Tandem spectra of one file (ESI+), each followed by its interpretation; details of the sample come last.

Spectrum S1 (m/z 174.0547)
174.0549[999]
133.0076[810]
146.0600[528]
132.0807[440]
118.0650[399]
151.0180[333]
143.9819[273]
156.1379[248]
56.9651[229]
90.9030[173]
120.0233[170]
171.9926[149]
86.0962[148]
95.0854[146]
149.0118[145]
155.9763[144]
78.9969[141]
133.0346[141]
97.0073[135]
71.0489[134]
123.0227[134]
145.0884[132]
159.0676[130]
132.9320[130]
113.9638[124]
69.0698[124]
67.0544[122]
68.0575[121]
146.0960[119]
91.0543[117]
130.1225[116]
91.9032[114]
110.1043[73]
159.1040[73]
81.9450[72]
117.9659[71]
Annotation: Ion formula probably C10H8NO2+. Eluted at 95 s.

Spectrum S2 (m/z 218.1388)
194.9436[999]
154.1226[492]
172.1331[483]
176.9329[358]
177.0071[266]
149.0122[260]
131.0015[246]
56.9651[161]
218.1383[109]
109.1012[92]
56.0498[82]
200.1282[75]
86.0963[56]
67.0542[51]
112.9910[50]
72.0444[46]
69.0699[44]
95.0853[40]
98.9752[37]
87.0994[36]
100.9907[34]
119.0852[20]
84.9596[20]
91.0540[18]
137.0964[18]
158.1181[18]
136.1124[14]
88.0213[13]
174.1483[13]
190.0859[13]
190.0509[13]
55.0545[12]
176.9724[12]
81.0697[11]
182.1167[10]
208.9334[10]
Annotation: Composition C10H20NO4+; not identified further. Much of the strong signal is not assigned to this ion. Eluted at 98 s.

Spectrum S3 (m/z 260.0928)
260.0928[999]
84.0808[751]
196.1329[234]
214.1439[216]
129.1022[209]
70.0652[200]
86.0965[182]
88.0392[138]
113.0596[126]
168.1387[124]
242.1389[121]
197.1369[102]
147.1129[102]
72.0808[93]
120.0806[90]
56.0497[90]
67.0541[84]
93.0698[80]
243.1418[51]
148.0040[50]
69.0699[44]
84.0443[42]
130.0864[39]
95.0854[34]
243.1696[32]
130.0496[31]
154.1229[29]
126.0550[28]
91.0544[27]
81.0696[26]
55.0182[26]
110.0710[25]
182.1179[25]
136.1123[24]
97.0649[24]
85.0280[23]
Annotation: Ion C9H19NNaO4S+, likely [M+Na]+ of C9H19NO4S; structure open. Class: Organic sulfonic acids and derivatives. This ion alone may not settle the call. (p = 0.90). Eluted at 123 s.
Assigned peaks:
- 56.0497 = C3H6N+
- 67.0541 = C5H7+
- 69.0699 = C5H9+
- 70.0652 = C4H8N+
- 72.0808 = C4H10N+
- 84.0443 = C4H6NO+
- 84.0808 = C5H10N+
- 86.0965 = C5H12N+
- 88.0392 = C3H6NO2+
- 93.0698 = C7H9+
- 95.0854 = C7H11+
- 113.0596 = C6H9O2+
- 120.0806 = C8H10N+
- 130.0496 = C5H8NO3+
- 130.0864 = C6H12NO2+
- 148.0040 = C2H7NNaO3S+
- 260.0928 = precursor

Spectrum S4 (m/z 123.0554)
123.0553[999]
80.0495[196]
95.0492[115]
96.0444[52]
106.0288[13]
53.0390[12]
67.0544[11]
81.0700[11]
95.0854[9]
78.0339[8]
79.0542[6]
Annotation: [M+H]+ of C6H6N2O; a weak lead is Nicotinamide, NC(=O)c1cccnc1 or something close to it. (p = 0.67). Eluted at 124 s.
Assigned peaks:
- 53.0390 = C4H5+ (loss of C2H2N2O)
- 67.0544 = C5H7+ (loss of CN2O)
- 80.0495 = C5H6N+ (loss of HNCO)
- 96.0444 = C5H6NO+ (loss of HCN)
- 106.0288 = C6H4NO+ (loss of NH3)
- 123.0553 = precursor
Possible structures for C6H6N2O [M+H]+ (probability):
- 0.41 Nicotinamide, NC(=O)c1cccnc1
- 0.59 something else

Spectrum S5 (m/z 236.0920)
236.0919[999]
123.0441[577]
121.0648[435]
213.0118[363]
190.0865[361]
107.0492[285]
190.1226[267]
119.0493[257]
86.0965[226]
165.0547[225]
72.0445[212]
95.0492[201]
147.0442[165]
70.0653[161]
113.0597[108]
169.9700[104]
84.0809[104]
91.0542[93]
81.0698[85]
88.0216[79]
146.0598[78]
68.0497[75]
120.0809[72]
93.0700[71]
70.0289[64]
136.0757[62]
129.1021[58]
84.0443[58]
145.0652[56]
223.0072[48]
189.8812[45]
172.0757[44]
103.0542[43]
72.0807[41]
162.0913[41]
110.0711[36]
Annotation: Ion formula probably C12H14NO4+. Class: Carboxylic acids and derivatives. (p = 0.76). Eluted at 125 s.
Assigned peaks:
- 68.0497 = C4H6N+
- 70.0289 = C3H4NO+
- 70.0653 = C4H8N+
- 72.0445 = C3H6NO+
- 72.0807 = C4H10N+
- 81.0698 = C6H9+
- 84.0443 = C4H6NO+
- 84.0809 = C5H10N+
- 91.0542 = C7H7+
- 93.0700 = C7H9+
- 95.0492 = C6H7O+
- 103.0542 = C8H7+
- 107.0492 = C7H7O+
- 113.0597 = C6H9O2+
- 119.0493 = C8H7O+
- 120.0809 = C8H10N+
- 121.0648 = C8H9O+
- 123.0441 = C7H7O2+
- 136.0757 = C8H10NO+
- 145.0652 = C10H9O+ (loss of C2H5NO3)
- 146.0598 = C9H8NO+ (loss of C3H6O3)
- 147.0442 = C9H7O2+ (loss of C3H7NO2)
- 162.0913 = C10H12NO+ (loss of C2H2O3)
- 165.0547 = C9H9O3+ (loss of C3H5NO)
- 172.0757 = C11H10NO+ (loss of CH2O2 + H2O)
- 190.0865 = C11H12NO2+ (loss of CH2O2)
- 236.0919 = precursor
Possible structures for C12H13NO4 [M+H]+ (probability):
- 0.13 O=CC=CNC(Cc1ccc(O)cc1)C(=O)O (in silico)
- 0.07 3-(4-hydroxyphenyl)-2-(prop-2-enoylamino)propanoic acid, C=CC(=O)NC(Cc1ccc(O)cc1)C(=O)O
- 0.80 something else

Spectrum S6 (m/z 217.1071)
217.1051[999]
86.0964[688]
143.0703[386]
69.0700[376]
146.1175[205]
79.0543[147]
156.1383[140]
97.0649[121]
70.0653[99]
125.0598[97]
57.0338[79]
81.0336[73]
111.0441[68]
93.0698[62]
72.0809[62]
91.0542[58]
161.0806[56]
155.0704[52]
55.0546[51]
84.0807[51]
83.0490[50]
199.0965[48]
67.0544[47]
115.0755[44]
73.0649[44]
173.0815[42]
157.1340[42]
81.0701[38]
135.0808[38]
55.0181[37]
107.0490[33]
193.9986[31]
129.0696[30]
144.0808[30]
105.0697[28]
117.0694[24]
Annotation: Small ions: 155.0704 C8H11O3+, 143.0703 C7H11O3+, 125.0598 C7H9O2+, 115.0755 C6H11O2+, 111.0441 C6H7O2+, 97.0649 C6H9O+, 93.0698 C7H9+, 86.0964 C5H12N+, 84.0807 C5H10N+, 83.0490 C5H7O+, 81.0701 C6H9+, 81.0336 C5H5O+, 79.0543 C6H7+, 73.0649 C4H9O+, 72.0809 C4H10N+, 70.0653 C4H8N+, 69.0700 C5H9+, 67.0544 C5H7+, 57.0338 C3H5O+, 55.0546 C4H7+, 55.0181 C3H3O+. Eluted at 129 s.

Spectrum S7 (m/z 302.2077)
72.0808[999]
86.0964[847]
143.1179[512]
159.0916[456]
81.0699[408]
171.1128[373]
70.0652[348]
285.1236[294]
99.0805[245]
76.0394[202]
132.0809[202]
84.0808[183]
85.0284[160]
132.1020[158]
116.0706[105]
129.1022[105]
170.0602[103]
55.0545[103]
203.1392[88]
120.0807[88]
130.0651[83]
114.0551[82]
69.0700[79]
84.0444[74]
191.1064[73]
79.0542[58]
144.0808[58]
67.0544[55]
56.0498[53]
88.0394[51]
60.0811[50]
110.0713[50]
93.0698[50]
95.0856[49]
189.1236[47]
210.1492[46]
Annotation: Ion C14H28N3O4+, likely [M+H]+ of C14H27N3O4; structure open. (p = 0.86). Eluted at 133 s.
Assigned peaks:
- 55.0545 = C4H7+
- 56.0498 = C3H6N+
- 60.0811 = C3H10N+
- 67.0544 = C5H7+
- 69.0700 = C5H9+
- 70.0652 = C4H8N+
- 72.0808 = C4H10N+
- 76.0394 = C2H6NO2+
- 79.0542 = C6H7+
- 81.0699 = C6H9+
- 84.0444 = C4H6NO+
- 84.0808 = C5H10N+
- 85.0284 = C4H5O2+
- 86.0964 = C5H12N+
- 88.0394 = C3H6NO2+
- 93.0698 = C7H9+
- 95.0856 = C7H11+
- 99.0805 = C6H11O+
- 110.0713 = C5H8N3+
- 114.0551 = C5H8NO2+
- 116.0706 = C5H10NO2+
- 120.0807 = C8H10N+
- 129.1022 = C6H13N2O+
- 130.0651 = C9H8N+
- 132.0809 = C9H10N+
- 132.1020 = C6H14NO2+
- 143.1179 = C7H15N2O+
- 144.0808 = C10H10N+
- 159.0916 = C10H11N2+
- 171.1128 = C8H15N2O2+
- 189.1236 = C8H17N2O3+
- 191.1064 = C12H15O2+
- 203.1392 = C9H19N2O3+ (loss of C5H9NO)
- 210.1492 = C12H20NO2+ (loss of C2H8N2O2)

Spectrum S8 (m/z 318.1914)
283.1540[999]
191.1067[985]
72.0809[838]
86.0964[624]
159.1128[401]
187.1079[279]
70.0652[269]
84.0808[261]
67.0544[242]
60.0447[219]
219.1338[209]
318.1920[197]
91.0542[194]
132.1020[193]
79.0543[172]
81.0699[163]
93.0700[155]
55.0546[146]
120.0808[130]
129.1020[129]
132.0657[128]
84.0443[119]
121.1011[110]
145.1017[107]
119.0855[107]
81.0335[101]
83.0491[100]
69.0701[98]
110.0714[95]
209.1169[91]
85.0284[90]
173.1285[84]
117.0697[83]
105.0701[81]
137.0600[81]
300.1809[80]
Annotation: Ion formula probably C15H28NO6+. The call may need more than this one scan. (p = 0.63). Eluted at 134 s.
Assigned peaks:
- 55.0546 = C4H7+
- 67.0544 = C5H7+
- 69.0701 = C5H9+
- 79.0543 = C6H7+
- 81.0335 = C5H5O+
- 81.0699 = C6H9+
- 83.0491 = C5H7O+
- 85.0284 = C4H5O2+
- 91.0542 = C7H7+
- 93.0700 = C7H9+
- 105.0701 = C8H9+
- 117.0697 = C9H9+
- 119.0855 = C9H11+
- 121.1011 = C9H13+
- 137.0600 = C8H9O2+
- 145.1017 = C11H13+
- 191.1067 = C12H15O2+
- 209.1169 = C12H17O3+
- 283.1540 = C15H23O5+ (loss of H2O + NH3)
- 300.1809 = C15H26NO5+ (loss of H2O)
- 318.1920 = precursor

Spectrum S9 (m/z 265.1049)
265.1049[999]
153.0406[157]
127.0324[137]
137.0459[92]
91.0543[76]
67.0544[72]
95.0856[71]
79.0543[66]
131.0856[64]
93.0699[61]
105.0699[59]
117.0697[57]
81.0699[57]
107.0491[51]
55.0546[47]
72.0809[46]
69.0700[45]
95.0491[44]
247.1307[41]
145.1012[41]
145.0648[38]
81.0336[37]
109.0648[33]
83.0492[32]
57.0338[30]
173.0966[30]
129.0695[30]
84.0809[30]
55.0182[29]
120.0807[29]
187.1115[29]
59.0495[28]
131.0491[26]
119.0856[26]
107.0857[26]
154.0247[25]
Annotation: Small ions: 137.0459 C5H5N4O+, 129.0695 C10H9+, 120.0807 C8H10N+, 119.0856 C9H11+, 117.0697 C9H9+, 109.0648 C7H9O+, 107.0857 C8H11+, 107.0491 C7H7O+, 105.0699 C8H9+, 95.0856 C7H11+, 95.0491 C6H7O+, 93.0699 C7H9+, 91.0543 C7H7+, 84.0809 C5H10N+, 83.0492 C5H7O+, 81.0699 C6H9+, 81.0336 C5H5O+, 79.0543 C6H7+, 72.0809 C4H10N+, 69.0700 C5H9+, 67.0544 C5H7+, 59.0495 C3H7O+, 57.0338 C3H5O+, 55.0546 C4H7+, 55.0182 C3H3O+. Formula candidates: C10H21N2O2S2+ (92% of fragment height). Eluted at 139 s.

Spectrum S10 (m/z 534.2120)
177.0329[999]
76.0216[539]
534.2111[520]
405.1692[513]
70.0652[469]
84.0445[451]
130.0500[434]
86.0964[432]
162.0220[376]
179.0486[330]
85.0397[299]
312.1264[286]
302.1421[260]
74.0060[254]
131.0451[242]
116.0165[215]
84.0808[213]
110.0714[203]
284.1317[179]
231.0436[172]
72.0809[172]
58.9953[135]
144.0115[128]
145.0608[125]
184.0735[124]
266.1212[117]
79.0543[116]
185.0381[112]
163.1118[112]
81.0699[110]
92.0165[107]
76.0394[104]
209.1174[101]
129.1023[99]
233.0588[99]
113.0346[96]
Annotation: Precursor loses C5H7NO3 to 405.1692. Small ions: 163.1118 C11H15O+, 145.0608 C5H9N2O3+, 130.0500 C5H8NO3+, 129.1023 C6H13N2O+, 113.0346 C4H5N2O2+, 110.0714 C5H8N3+, 86.0964 C5H12N+, 85.0397 C3H5N2O+, 84.0808 C5H10N+, 84.0445 C4H6NO+, 81.0699 C6H9+, 79.0543 C6H7+, 76.0394 C2H6NO2+, 72.0809 C4H10N+, 70.0652 C4H8N+. Formula candidates: C22H36N3O10S+ (100% of fragment height). Eluted at 140 s.

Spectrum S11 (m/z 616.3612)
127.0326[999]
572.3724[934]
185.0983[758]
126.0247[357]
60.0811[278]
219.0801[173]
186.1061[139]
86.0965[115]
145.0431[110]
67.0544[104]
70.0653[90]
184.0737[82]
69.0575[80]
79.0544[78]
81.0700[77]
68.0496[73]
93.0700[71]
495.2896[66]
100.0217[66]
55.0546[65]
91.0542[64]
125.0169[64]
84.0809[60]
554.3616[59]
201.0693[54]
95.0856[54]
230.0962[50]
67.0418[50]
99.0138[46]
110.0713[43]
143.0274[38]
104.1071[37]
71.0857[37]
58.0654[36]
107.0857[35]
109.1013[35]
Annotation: Precursor loses CO2 to 572.3724. Small ions: 95.0856 C7H11+, 93.0700 C7H9+, 91.0542 C7H7+, 86.0965 C5H12N+, 84.0809 C5H10N+, 81.0700 C6H9+, 79.0544 C6H7+, 70.0653 C4H8N+, 68.0496 C4H6N+, 67.0544 C5H7+, 60.0811 C3H10N+, 55.0546 C4H7+. Eluted at 144 s.

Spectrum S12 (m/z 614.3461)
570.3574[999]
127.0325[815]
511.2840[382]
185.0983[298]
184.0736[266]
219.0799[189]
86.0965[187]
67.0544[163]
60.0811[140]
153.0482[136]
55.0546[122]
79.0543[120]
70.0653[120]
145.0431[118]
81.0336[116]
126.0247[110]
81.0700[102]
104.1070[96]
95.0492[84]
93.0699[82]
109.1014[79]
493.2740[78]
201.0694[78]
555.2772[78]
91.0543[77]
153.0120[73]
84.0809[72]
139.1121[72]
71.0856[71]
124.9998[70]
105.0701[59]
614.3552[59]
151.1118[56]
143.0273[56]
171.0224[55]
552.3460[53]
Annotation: Precursor loses CO2 to 570.3574. Small ions: 151.1118 C10H15O+, 139.1121 C9H15O+, 109.1014 C8H13+, 105.0701 C8H9+, 104.1070 C5H14NO+, 95.0492 C6H7O+, 93.0699 C7H9+, 91.0543 C7H7+, 86.0965 C5H12N+, 84.0809 C5H10N+, 81.0700 C6H9+, 81.0336 C5H5O+, 79.0543 C6H7+, 71.0856 C5H11+, 70.0653 C4H8N+, 67.0544 C5H7+, 60.0811 C3H10N+, 55.0546 C4H7+. Eluted at 146 s.

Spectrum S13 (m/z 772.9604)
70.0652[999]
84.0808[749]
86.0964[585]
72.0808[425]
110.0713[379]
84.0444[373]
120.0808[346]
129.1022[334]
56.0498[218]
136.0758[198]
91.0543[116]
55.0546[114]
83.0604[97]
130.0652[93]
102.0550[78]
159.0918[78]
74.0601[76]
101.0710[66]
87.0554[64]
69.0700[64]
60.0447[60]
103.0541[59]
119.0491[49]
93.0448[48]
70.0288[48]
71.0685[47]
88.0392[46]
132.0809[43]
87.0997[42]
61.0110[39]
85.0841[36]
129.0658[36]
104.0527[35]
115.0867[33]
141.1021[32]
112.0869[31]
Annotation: Small ions: 159.0918 C10H11N2+, 136.0758 C8H10NO+, 130.0652 C9H8N+, 129.1022 C6H13N2O+, 120.0808 C8H10N+, 110.0713 C5H8N3+, 103.0541 C8H7+, 102.0550 C4H8NO2+, 101.0710 C4H9N2O+, 91.0543 C7H7+, 87.0554 C3H7N2O+, 86.0964 C5H12N+, 84.0808 C5H10N+, 84.0444 C4H6NO+, 83.0604 C4H7N2+, 74.0601 C3H8NO+, 72.0808 C4H10N+, 70.0652 C4H8N+, 69.0700 C5H9+, 60.0447 C2H6NO+, 56.0498 C3H6N+, 55.0546 C4H7+. Eluted at 148 s.

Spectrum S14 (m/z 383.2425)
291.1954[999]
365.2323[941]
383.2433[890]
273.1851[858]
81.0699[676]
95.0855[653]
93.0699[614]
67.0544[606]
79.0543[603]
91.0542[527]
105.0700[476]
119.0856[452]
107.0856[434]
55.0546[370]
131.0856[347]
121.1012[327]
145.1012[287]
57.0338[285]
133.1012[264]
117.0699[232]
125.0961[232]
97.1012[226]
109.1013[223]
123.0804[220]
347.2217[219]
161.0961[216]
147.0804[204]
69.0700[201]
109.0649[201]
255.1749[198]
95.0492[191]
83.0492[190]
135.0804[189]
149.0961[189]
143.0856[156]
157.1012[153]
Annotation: Ion C21H35O6+, likely [M+H]+ of C21H34O6; structure open. A better scan would help confirm this. (p = 0.76). Eluted at 148 s.
Assigned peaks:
- 55.0546 = C4H7+
- 57.0338 = C3H5O+
- 67.0544 = C5H7+
- 69.0700 = C5H9+
- 79.0543 = C6H7+
- 81.0699 = C6H9+
- 83.0492 = C5H7O+
- 91.0542 = C7H7+
- 93.0699 = C7H9+
- 95.0492 = C6H7O+
- 95.0855 = C7H11+
- 97.1012 = C7H13+
- 105.0700 = C8H9+
- 107.0856 = C8H11+
- 109.0649 = C7H9O+
- 109.1013 = C8H13+
- 117.0699 = C9H9+
- 119.0856 = C9H11+
- 121.1012 = C9H13+
- 123.0804 = C8H11O+
- 125.0961 = C8H13O+
- 131.0856 = C10H11+
- 133.1012 = C10H13+
- 135.0804 = C9H11O+
- 143.0856 = C11H11+
- 145.1012 = C11H13+
- 147.0804 = C10H11O+
- 149.0961 = C10H13O+
- 157.1012 = C12H13+
- 161.0961 = C11H13O+
- 255.1749 = C18H23O+
- 273.1851 = C18H25O2+
- 291.1954 = C18H27O3+ (loss of C3H8O3)
- 347.2217 = C21H31O4+ (loss of 2 H2O)
- 365.2323 = C21H33O5+ (loss of H2O)
- 383.2433 = precursor

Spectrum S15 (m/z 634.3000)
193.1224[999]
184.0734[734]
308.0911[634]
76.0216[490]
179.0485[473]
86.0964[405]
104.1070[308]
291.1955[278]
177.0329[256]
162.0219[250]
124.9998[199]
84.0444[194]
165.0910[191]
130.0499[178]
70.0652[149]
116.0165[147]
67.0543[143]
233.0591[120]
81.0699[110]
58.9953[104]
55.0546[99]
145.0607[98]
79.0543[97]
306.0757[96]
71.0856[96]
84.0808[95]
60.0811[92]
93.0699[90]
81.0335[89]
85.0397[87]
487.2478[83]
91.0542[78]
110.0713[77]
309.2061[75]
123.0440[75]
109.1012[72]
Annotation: Small ions: 145.0607 C5H9N2O3+, 130.0499 C5H8NO3+, 123.0440 C7H7O2+, 110.0713 C5H8N3+, 109.1012 C8H13+, 104.1070 C5H14NO+, 93.0699 C7H9+, 91.0542 C7H7+, 86.0964 C5H12N+, 85.0397 C3H5N2O+, 84.0808 C5H10N+, 84.0444 C4H6NO+, 81.0699 C6H9+, 81.0335 C5H5O+, 79.0543 C6H7+, 71.0856 C5H11+, 70.0652 C4H8N+, 67.0543 C5H7+, 60.0811 C3H10N+, 55.0546 C4H7+. Eluted at 151 s.

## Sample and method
Organism or sample type: Mus musculus
Acquired on: Q Exactive
Preparation in this study: Aqueous and organic tissue extracts mixed; Q Exactive, positive mode, data-dependent MS2.
Extract: aqueous and organic extracts mixed
Material: oesophagus tissue
Method: Q Exactive, positive mode, ddMS2
Data set: Mice GIMap Oesophagus Positive
